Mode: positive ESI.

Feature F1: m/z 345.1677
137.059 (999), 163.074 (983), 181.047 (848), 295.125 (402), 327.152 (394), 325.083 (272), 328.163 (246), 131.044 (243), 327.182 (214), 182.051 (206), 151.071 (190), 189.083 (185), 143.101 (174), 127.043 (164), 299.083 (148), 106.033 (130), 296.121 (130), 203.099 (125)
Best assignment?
Ion formula C20H25O5+; adduct and structure open. This scan alone may not settle the call. Some main peaks are unassigned, so the spectrum may be mixed. RT 178 s.

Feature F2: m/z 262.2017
227.166 (999, C13H23O3+ (H2O + NH3 lost)), 228.176 (186), 245.145 (147), 209.162 (95), 127.113 (92, C8H15O+ (C5H13NO3 lost)), 227.122 (83), 189.109 (69), 123.085 (60), 125.095 (46, C8H13O+ (C5H15NO3 lost)), 173.133 (43, C13H17+ (H11NO4 lost)), 231.033 (40), 203.075 (39), 206.078 (39), 126.095 (37), 243.160 (37), 149.082 (36), 165.082 (36), 209.110 (36)
Best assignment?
Ion formula C13H28NO4+; adduct and structure open. This scan alone may not settle the call. Confidence 0.93. RT 175 s.

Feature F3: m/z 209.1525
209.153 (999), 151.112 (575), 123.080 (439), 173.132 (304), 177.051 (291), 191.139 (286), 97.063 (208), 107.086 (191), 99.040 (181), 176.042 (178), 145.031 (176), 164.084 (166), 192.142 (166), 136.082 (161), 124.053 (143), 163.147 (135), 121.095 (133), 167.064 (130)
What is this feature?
Ion formula C13H21O2+; adduct and structure open. RT 178 s.

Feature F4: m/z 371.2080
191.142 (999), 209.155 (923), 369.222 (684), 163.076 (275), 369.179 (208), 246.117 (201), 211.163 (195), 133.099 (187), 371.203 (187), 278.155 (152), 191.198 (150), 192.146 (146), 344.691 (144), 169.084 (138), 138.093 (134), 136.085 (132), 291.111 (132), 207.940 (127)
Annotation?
Ion formula C19H31O7+; adduct and structure open. This scan alone may not settle the call. Some main peaks are unassigned, so the spectrum may be mixed. RT 182 s.

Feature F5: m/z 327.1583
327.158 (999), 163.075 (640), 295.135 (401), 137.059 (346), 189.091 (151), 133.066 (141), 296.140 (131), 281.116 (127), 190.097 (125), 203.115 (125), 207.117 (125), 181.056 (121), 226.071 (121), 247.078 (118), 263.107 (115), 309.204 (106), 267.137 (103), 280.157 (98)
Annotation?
Ion formula C20H23O4+; adduct and structure open. RT 178 s.

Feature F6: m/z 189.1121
189.112 (999, C9H17O4+ (precursor)), 125.097 (154, C8H13O+ (CH2O2 + H2O lost)), 171.101 (129, C9H15O3+ (H2O lost)), 97.104 (36), 126.100 (21), 143.103 (21), 153.089 (20), 107.085 (18, C8H11+ (CH6O4 lost)), 172.110 (14), 98.103 (12), 89.025 (11), 175.030 (9), 160.970 (9), 173.120 (9), 83.084 (8), 155.114 (7), 153.842 (6), 135.082 (6)
Which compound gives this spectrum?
Ion formula C9H17O4+; adduct and structure open. This scan alone may not settle the call. Confidence 0.97. RT 186 s.

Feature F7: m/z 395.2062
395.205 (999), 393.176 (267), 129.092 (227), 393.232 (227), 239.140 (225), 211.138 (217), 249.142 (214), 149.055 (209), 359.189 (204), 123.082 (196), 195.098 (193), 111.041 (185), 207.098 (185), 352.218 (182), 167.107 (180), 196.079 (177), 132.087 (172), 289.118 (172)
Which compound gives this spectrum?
Best ion formula, uncertain: C19H32NaO7+. This ion alone may not settle the call. RT 189 s.

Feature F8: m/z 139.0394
139.040 (999, C7H7O3+ (precursor)), 121.029 (393, C7H5O2+ (H2O lost)), 122.027 (30), 120.053 (16)
What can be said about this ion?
Tentatively Salicylic acid, O=C(O)c1ccccc1O (C7H6O3, [M+H]+). Confidence 0.52. RT 175 s.
Candidates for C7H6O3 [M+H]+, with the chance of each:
- Salicylic acid, O=C(O)c1ccccc1O 0.52
- 4-Hydroxybenzoic acid, O=C(O)c1ccc(O)cc1 0.09
- not listed 0.39

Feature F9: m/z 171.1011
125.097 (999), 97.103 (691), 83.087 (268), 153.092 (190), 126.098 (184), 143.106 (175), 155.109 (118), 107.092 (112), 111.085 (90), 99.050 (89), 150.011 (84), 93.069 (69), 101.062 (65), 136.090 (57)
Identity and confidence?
Ion formula C9H15O3+; adduct and structure open. This scan alone may not settle the call. RT 186 s.

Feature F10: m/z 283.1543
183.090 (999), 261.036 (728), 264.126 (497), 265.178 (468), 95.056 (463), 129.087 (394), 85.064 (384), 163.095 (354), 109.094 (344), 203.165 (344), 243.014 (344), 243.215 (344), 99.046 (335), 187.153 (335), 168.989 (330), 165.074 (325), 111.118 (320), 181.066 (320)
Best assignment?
Best ion formula, uncertain: C15H23O5+. This scan alone may not settle the call. Some main peaks are unassigned, so the spectrum may be mixed. RT 187 s.

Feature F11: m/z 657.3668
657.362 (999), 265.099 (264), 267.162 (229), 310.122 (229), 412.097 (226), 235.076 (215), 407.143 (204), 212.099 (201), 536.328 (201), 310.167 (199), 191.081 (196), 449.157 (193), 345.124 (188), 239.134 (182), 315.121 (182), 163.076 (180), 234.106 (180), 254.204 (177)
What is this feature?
Ion formula C28H58NaO15+; adduct and structure open. This ion alone may not settle the call. RT 183 s.

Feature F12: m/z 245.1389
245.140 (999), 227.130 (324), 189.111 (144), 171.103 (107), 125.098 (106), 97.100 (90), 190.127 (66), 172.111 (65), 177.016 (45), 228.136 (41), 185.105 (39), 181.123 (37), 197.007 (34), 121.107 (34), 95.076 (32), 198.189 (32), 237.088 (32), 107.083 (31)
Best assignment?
Best ion formula, uncertain: C12H21O5+. This scan alone may not settle the call. RT 180 s.

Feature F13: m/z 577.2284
577.227 (999), 167.070 (51, C9H11O3+), 575.220 (41), 275.129 (38, C16H19O4+), 267.153 (30), 337.115 (28, C13H21O10+), 428.184 (27), 267.131 (25), 173.096 (24, C12H13O+), 265.144 (23, C15H21O4+), 167.118 (22), 325.096 (21), 295.148 (20, C23H19+), 349.213 (20), 407.193 (20, C18H31O10+ (C9H7NaO2 lost)), 261.112 (19, C15H17O4+), 271.060 (19, C15H11O5+), 195.089 (19)
Annotation?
Best ion formula, uncertain: C27H38NaO12+. This scan alone may not settle the call. Confidence 0.70. RT 181 s.
Candidates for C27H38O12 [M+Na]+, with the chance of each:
- Ssioriside, COc1cc(CC(CO)C(COC2OCC(O)C(O)C2O)Cc2cc(OC)c(O)c(OC)c2)cc(OC)c1O 0.24
- not listed 0.76

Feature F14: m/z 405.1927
167.070 (999, C9H11O3+), 405.190 (514, C22H29O7+ (precursor)), 387.177 (219, C22H27O6+ (H2O lost)), 355.165 (206), 193.088 (174), 163.079 (145), 168.081 (130), 181.092 (98), 161.062 (93), 137.064 (75), 177.092 (71, C11H13O2+), 137.019 (64), 233.114 (54), 283.102 (54), 374.272 (54), 237.120 (53), 335.257 (53), 179.065 (50)
What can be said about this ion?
Best ion formula, uncertain: C22H29O7+. Confidence 0.58. RT 181 s.

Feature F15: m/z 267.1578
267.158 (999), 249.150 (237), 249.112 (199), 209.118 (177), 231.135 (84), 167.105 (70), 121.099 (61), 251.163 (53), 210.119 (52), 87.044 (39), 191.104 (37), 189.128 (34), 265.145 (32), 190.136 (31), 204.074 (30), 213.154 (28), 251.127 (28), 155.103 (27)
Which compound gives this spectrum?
Ion C15H23O4+, likely [M+H]+ of C15H22O4; structure open. RT 190 s.

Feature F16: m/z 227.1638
209.152 (999, C13H21O2+ (H2O lost)), 227.163 (991, C13H23O3+ (precursor)), 127.111 (689, C8H15O+ (C5H8O2 lost)), 210.155 (245), 191.142 (188, C13H19O+ (2 H2O lost)), 109.102 (151, C8H13+ (C5H10O3 lost)), 123.079 (121), 149.133 (115, C11H17+ (C2H6O3 lost)), 151.113 (107), 167.146 (100), 192.139 (66), 85.065 (57, C5H9O+ (C8H14O2 lost)), 125.093 (50), 173.133 (49, C13H17+ (3 H2O lost)), 169.129 (47), 99.083 (46), 110.105 (44), 137.092 (42)
Which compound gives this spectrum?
Ion C13H23O3+, likely [M+H]+ of C13H22O3; structure open. Confidence 0.84. RT 177 s.

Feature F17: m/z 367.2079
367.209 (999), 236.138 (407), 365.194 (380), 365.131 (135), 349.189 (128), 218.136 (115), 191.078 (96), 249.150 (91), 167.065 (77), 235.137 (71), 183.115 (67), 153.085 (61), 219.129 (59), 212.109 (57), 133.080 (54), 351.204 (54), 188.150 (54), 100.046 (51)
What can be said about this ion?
Best ion formula, uncertain: C18H32NaO6+. This scan alone may not settle the call. RT 184 s.

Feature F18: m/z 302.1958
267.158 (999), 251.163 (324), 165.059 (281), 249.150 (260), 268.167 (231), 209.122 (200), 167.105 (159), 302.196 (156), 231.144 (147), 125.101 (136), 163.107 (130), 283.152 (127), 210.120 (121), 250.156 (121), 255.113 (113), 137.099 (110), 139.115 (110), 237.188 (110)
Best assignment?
Best ion formula, uncertain: C15H28NO5+. RT 189 s.

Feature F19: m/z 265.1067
205.085 (999, C12H13O3+ (C2H4O2 lost)), 173.059 (458, C11H9O2+ (C3H8O3 lost)), 206.089 (337), 217.083 (229), 235.097 (195, C13H15O4+ (CH2O lost)), 190.062 (150), 209.119 (132), 247.101 (107), 145.064 (102, C10H9O+ (C4H8O4 lost)), 218.089 (82), 202.071 (75), 117.067 (67), 223.088 (61), 229.124 (54), 249.156 (48), 167.098 (47), 223.111 (47), 191.078 (46)
Identity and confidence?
Best ion formula, uncertain: C14H17O5+. This scan alone may not settle the call. Confidence 0.86. RT 183 s.

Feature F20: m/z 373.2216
211.169 (999, C13H23O2+ (C6H10O5 lost)), 193.158 (257, C13H21O+ (C6H12O6 lost)), 135.117 (110, C10H15+), 175.148 (102, C13H19+ (C6H14O7 lost)), 212.172 (94), 109.101 (79, C8H13+), 119.087 (63), 137.057 (27), 95.082 (23), 139.113 (22), 167.068 (22), 133.103 (21), 149.130 (21), 136.124 (21)
Identity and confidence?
Tentatively CC1=C(CCC(C)OC2OC(CO)C(O)C(O)C2O)C(C)(C)CC(=O)C1 or a related isomer (C19H32O7, [M+H]+). Confidence 0.55. RT 187 s.
Candidates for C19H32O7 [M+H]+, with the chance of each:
- CC1=C(CCC(C)OC2OC(CO)C(O)C(O)C2O)C(C)(C)CC(=O)C1 0.55
- not listed 0.45

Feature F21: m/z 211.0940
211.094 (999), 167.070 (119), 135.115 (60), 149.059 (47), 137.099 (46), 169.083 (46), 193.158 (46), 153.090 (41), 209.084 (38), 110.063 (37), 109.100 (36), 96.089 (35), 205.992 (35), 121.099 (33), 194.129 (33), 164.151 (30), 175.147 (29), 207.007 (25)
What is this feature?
Ion formula C9H16NaO4+; adduct and structure open. This scan alone may not settle the call. RT 185 s.

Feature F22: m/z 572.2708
167.074 (999), 405.197 (783, C15H33O12+ (C12H9N lost)), 423.199 (680, C22H31O8+ (C5H11NO4 lost)), 355.154 (374), 197.075 (356), 193.088 (324), 181.048 (318, C9H9O4+), 557.267 (318), 424.203 (310), 259.201 (266), 285.126 (234, C21H17O+), 179.072 (225), 334.187 (213, C15H28NO7+), 265.987 (210), 279.061 (202), 93.069 (199, C7H9+), 467.265 (199, C25H39O8+ (C2H3NO4 lost)), 189.043 (187)
Identity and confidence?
Best ion formula, uncertain: C27H42NO12+. Confidence 0.58. RT 182 s.

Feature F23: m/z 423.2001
167.071 (999, C9H11O3+), 405.189 (228, C22H29O7+ (H2O lost)), 193.085 (180, C11H13O3+), 387.184 (179), 168.076 (150), 355.152 (128, C21H23O5+ (CH8O3 lost)), 187.075 (104, C12H11O2+), 233.119 (69), 181.089 (60), 163.073 (56), 237.113 (44, C13H17O4+ (C9H14O4 lost)), 421.172 (44), 356.159 (40), 194.089 (40), 207.101 (37), 195.099 (35), 159.078 (29), 205.089 (29)
Best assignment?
Tentatively 5,5'-Dimethoxysecoisolariciresinol, COc1cc(CC(CO)C(CO)Cc2cc(OC)c(O)c(OC)c2)cc(OC)c1O (C22H30O8, [M+H]+). Confidence 0.57. RT 178 s.
Candidates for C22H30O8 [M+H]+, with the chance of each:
- 5,5'-Dimethoxysecoisolariciresinol, COc1cc(CC(CO)C(CO)Cc2cc(OC)c(O)c(OC)c2)cc(OC)c1O 0.57
- not listed 0.43

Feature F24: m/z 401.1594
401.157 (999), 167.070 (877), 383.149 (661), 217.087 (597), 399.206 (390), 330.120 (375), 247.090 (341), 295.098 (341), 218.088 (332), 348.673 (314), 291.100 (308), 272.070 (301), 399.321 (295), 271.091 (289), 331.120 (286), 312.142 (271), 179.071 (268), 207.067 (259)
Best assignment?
Ion formula C22H25O7+; adduct and structure open. RT 182 s.

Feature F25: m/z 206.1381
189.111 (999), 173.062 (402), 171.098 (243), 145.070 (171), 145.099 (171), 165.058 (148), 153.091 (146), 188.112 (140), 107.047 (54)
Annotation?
Ion formula C9H20NO4+; adduct and structure open. This scan alone may not settle the call. RT 187 s.

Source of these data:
Sample origin: Homo sapiens
MS platform: maXis
Preparation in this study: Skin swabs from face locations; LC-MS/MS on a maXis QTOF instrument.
Time: day 1, 4 hours after first use
Treatment: Colgate facial cleanser
Material: facial skin swab
Title: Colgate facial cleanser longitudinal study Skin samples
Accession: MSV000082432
